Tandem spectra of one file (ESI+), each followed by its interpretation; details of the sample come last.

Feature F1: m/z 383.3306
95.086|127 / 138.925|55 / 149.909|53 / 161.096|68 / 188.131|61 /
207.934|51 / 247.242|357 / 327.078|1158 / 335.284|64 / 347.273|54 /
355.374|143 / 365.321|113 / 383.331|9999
Best ion formula, uncertain: C27H43O+. This scan alone may not settle the call. Eluted at 52 s.

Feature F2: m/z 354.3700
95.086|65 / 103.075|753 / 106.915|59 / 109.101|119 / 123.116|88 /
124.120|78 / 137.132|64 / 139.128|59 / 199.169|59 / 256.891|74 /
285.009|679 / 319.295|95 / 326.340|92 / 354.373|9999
Reads as siloxane background ion. Estimated probability 0.95. Eluted at 65 s.

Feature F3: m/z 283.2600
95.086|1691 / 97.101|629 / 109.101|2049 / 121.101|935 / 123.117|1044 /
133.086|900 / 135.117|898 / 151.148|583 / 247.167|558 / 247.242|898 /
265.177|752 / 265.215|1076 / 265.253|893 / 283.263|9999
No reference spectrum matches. Formula: undetermined. Eluted at 70 s.

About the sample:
Sample origin: Homo sapiens
MS platform: LTQ Orbitrap Velos
Study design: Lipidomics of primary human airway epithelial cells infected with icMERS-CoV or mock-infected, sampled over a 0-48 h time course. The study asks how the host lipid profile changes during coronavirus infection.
Sample: method: lipidomics LC-MS/MS positive mode, HSS T3 column, LTQ Orbitrap Velos; treatment: icMERS-CoV infection; material: primary human airway epithelial cells; time: 12 h
Project: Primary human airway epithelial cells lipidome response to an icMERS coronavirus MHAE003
